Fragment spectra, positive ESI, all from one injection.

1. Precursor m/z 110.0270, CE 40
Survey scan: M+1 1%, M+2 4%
62.0539 = 3,
82.0653 = 4,
92.0164 = 100 "C2H6NOS+ (loss of H2O)",
110.0270 = 75 "C2H8NO2S+ (precursor)"
Interpretation: Best ion formula, uncertain: C2H8NO2S+. Confidence 0.73. tR 9.8 min.
Possible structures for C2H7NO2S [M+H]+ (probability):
  Hypotaurine, NCCS(=O)O 0.15
  other 0.85

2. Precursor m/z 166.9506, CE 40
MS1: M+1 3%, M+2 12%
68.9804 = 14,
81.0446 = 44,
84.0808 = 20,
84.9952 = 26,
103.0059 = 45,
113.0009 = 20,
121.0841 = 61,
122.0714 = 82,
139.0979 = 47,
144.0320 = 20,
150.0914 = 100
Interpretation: No confident match or formula. tR 9.4 min.

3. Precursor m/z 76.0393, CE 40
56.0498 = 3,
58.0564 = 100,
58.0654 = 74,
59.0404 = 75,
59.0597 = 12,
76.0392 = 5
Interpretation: Ion formula C2H6NO2+; adduct and structure open. Some main peaks are unassigned, so the spectrum may be mixed. The spectrum may be mixed. tR 9.0 min.

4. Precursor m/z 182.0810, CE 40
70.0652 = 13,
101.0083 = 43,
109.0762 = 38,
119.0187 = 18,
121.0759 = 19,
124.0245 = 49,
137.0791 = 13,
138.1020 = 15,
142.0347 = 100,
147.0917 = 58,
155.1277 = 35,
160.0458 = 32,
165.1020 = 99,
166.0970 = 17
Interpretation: By mass alone: 147.0917 C9H11N2+, 121.0759 C7H9N2+, 109.0762 C6H9N2+, 70.0652 C4H8N+. The spectrum may be mixed. tR 9.9 min.

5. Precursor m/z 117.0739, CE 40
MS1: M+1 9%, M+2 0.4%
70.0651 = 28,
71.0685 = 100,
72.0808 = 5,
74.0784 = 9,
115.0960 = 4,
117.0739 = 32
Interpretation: Ion formula C5H10NO2+; adduct and structure open. What was isolated is the M+1 isotope of that ion. tR 8.6 min.

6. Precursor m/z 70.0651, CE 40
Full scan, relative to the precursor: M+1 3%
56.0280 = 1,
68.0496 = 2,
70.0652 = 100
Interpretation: Ion formula C4H8N+; adduct and structure open. A better scan would help confirm this. tR 8.6 min.

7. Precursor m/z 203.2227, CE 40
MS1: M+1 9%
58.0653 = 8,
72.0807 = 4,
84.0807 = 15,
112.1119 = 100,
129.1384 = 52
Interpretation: Ion formula C10H27N4+; adduct and structure open. Some main peaks are unassigned, so the spectrum may be mixed. tR 8.4 min.

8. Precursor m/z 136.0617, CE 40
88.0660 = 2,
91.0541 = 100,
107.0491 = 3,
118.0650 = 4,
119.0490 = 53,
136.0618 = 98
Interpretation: Ion formula C5H6N5+; adduct and structure open. Some main peaks are unassigned, so the spectrum may be mixed. The spectrum may be mixed. tR 8.4 min.

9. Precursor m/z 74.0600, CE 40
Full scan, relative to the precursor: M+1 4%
56.0498 = 100 "C3H6N+ (loss of H2O)",
57.0338 = 75 "C3H5O+ (loss of NH3)",
57.0701 = 8,
60.7073 = 2,
66.4673 = 3,
71.0785 = 3,
74.0600 = 99 "C3H8NO+ (precursor)"
Interpretation: C3H8NO+; most likely C3H7NO as [M+H]+. No structure assigned. Confidence 0.92. tR 8.9 min.
Possible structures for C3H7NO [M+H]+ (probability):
  Aminoacetone, CC(=O)CN 0.32
  other 0.68

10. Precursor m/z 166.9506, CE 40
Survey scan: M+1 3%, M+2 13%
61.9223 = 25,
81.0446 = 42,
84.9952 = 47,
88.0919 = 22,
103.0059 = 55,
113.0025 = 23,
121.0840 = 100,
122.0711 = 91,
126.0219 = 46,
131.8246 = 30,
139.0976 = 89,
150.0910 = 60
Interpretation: No confident match or formula. tR 9.8 min.

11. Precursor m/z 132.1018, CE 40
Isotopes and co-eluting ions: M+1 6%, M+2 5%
69.0699 = 6 "C5H9+ (loss of CH5NO2)",
86.0963 = 100 "C5H12N+ (loss of CH2O2)"
Interpretation: Tentatively Isoleucine, CCC(C)C(N)C(=O)O or a related isomer (C6H13NO2, [M+H]+). Class: Carboxylic acids and derivatives. Confidence 0.53. tR 9.9 min.
Possible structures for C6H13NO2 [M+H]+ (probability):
  Isoleucine, CCC(C)C(N)C(=O)O 0.53
  Leucine, CC(C)CC(N)C(=O)O 0.09
  Norleucine, CCCCC(N)C(=O)O 0.03
  other 0.35

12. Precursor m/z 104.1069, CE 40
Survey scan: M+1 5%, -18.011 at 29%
58.0654 = 4 "C3H8N+ (loss of C2H6O)",
60.0810 = 17 "C3H10N+ (loss of C2H4O)",
104.1069 = 100 "C5H14NO+ (precursor)"
Interpretation: Tentatively Choline, C[N+](C)(C)CCO (C5H14NO, [M]+). Class: Organonitrogen compounds. Confidence 0.57. tR 9.2 min.
Possible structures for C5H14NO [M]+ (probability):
  Choline, C[N+](C)(C)CCO 0.57
  other 0.43

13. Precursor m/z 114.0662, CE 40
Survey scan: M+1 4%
62.0239 = 3,
71.0293 = 2,
78.0281 = 1,
86.0711 = 15 "C3H8N3+ (loss of CO)",
102.0100 = 1,
114.0661 = 100 "C4H8N3O+ (precursor)"
Interpretation: C4H8N3O+; most likely C4H7N3O as [M+H]+. No structure assigned. Confidence 0.77. tR 9.5 min.
Possible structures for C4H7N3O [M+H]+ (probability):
  Creatinine, CN1CC(=O)NC1=N 0.18
  other 0.82

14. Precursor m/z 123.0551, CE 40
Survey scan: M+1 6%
78.0338 = 1 "C5H4N+ (loss of CH3NO)",
80.0494 = 11 "C5H6N+ (loss of HNCO)",
95.0490 = 1,
96.0442 = 2 "C5H6NO+ (loss of HCN)",
106.0286 = 1 "C6H4NO+ (loss of NH3)",
118.8934 = 1,
123.0551 = 100 "C6H7N2O+ (precursor)"
Interpretation: Tentatively Nicotinamide, NC(=O)c1cccnc1 (C6H6N2O, [M+H]+). Class: Pyridines and derivatives. Confidence 0.61. tR 9.0 min.
Possible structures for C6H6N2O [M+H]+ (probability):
  Nicotinamide, NC(=O)c1cccnc1 0.61
  other 0.39

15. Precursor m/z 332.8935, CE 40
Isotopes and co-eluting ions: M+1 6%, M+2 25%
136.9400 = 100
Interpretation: Likely inorganic or metal-containing ion. Confidence 0.65. tR 9.7 min.

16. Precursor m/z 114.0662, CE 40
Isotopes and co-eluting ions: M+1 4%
53.9150 = 1,
86.0711 = 16 "C3H8N3+ (loss of CO)",
114.0660 = 100 "C4H8N3O+ (precursor)"
Interpretation: C4H8N3O+; most likely C4H7N3O as [M+H]+. No structure assigned. A better scan would help confirm this. Confidence 0.76. tR 8.5 min.
Possible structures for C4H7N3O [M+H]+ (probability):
  Creatinine, CN1CC(=O)NC1=N 0.10
  other 0.90

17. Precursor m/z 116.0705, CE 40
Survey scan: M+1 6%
70.0651 = 100 "C4H8N+ (loss of CH2O2)",
116.0705 = 28 "C5H10NO2+ (precursor)"
Interpretation: C5H10NO2+; most likely C5H9NO2 as [M+H]+. No structure assigned. A better scan would help confirm this. Confidence 0.87. tR 9.0 min.
Possible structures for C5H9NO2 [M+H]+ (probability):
  2-(prop-1-enylamino)acetic acid, CC=CNCC(=O)O 0.35
  2-(prop-1-en-2-ylamino)acetic acid, C=C(C)NCC(=O)O 0.12
  2,2-dimethyl-1,3-oxazolidin-5-one, CC1(C)NCC(=O)O1 0.04
  prop-2-enyl 2-aminoacetate, C=CCOC(=O)CN 0.03
  other 0.46

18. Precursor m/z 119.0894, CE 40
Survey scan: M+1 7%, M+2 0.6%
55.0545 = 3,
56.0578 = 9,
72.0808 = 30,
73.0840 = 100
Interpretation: Ion formula C5H12NO2+; adduct and structure open. What was isolated is the M+1 isotope of that ion. tR 8.7 min.

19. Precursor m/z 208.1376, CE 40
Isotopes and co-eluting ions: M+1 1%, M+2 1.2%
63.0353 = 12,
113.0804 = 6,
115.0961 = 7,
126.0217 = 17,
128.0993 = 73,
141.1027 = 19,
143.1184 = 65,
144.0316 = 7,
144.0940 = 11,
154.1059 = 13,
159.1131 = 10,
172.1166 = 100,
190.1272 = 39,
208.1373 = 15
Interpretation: Neutral losses: H2O to 190.1272, 2 H2O to 172.1166, 3 H2O to 154.1059. tR 9.1 min.

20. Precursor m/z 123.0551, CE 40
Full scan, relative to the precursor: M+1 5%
55.9161 = 1,
56.0497 = 1 "C3H6N+ (loss of C3HNO)",
57.0530 = 2,
58.0370 = 1,
78.0338 = 1 "C5H4N+ (loss of CH3NO)",
80.0494 = 10 "C5H6N+ (loss of HNCO)",
96.0442 = 2 "C5H6NO+ (loss of HCN)",
105.0739 = 4,
106.0288 = 2 "C6H4NO+ (loss of NH3)",
123.0552 = 100 "C6H7N2O+ (precursor)"
Interpretation: Likely Nicotinamide, NC(=O)c1cccnc1 (C6H6N2O, [M+H]+). Class: Pyridines and derivatives. Confidence 0.90. tR 9.9 min.
Possible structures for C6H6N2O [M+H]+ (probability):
  Nicotinamide, NC(=O)c1cccnc1 0.90
  other 0.10

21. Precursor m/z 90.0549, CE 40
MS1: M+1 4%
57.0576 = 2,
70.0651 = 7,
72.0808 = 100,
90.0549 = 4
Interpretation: Ion formula C3H8NO2+; adduct and structure open. Some main peaks are unassigned, so the spectrum may be mixed. tR 9.4 min.

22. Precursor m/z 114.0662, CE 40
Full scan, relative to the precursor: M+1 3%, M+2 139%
62.0239 = 4,
67.0217 = 1,
86.0712 = 16 "C3H8N3+ (loss of CO)",
96.0439 = 1,
114.0661 = 100 "C4H8N3O+ (precursor)"
Interpretation: C4H8N3O+; most likely C4H7N3O as [M+H]+. No structure assigned. Confidence 0.79. tR 9.9 min.
Possible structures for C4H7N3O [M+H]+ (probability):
  Creatinine, CN1CC(=O)NC1=N 0.12
  other 0.88

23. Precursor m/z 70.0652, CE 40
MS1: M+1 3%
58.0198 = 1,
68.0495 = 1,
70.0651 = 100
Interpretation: Best ion formula, uncertain: C4H8N+. tR 9.1 min.

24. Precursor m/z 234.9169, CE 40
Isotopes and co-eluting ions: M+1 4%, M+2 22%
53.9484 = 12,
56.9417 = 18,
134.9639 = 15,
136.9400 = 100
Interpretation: Likely inorganic or metal-containing ion. Confidence 0.65. tR 9.6 min.

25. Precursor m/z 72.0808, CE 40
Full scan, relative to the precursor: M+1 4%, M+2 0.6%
53.0389 = 4,
55.0545 = 100 "C4H7+ (loss of NH3)",
56.0497 = 7 "C3H6N+ (loss of CH4)",
57.0576 = 31,
72.0808 = 66 "C4H10N+ (precursor)"
Interpretation: Ion formula C4H10N+; adduct and structure open. Confidence 1.00. tR 9.0 min.

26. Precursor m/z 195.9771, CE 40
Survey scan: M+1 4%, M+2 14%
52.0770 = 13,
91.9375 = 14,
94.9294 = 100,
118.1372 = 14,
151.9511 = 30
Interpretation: Likely inorganic or metal-containing ion. Confidence 0.65. tR 9.9 min.

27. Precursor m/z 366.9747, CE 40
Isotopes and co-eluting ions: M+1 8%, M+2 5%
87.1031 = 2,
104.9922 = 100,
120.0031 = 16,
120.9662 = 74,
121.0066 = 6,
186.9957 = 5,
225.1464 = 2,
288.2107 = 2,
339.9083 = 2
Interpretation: Probably not a sample metabolite as such: salt cluster ion, C6H12O10PNa4+. Confidence 0.93. tR 10.2 min.

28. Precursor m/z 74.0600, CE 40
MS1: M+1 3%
51.3163 = 3,
56.0498 = 100 "C3H6N+ (loss of H2O)",
57.0338 = 71 "C3H5O+ (loss of NH3)",
57.0700 = 5,
57.3283 = 3,
69.6980 = 3,
74.0600 = 91 "C3H8NO+ (precursor)"
Interpretation: C3H8NO+; most likely C3H7NO as [M+H]+. No structure assigned. Confidence 0.92. tR 9.1 min.
Possible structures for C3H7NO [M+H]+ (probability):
  Aminoacetone, CC(=O)CN 0.32
  other 0.68

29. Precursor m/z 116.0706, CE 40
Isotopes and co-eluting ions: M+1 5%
70.0651 = 100 "C4H8N+ (loss of CH2O2)",
116.0706 = 27 "C5H10NO2+ (precursor)"
Interpretation: C5H10NO2+; most likely C5H9NO2 as [M+H]+. No structure assigned. A better scan would help confirm this. Confidence 0.83. tR 9.8 min.

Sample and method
Species: Mus musculus
Instrument: Thermo Q Exactive Orbitrap
Study design: Mouse embryonic stem cell derived eye organoids were analysed by LC-MS/MS without isotopic labeling to document the natural abundance of isotopic carbons in metabolites. Three biologically independent samples were collected with no treatment.
Run details: genotype: wild type; treatment: none (no isotopic labeling); strain: Rx-GFP knock-in EB5 embryonic stem cell line; material: embryonic stem cell derived eye organoids; extract: 80% methanol
Project: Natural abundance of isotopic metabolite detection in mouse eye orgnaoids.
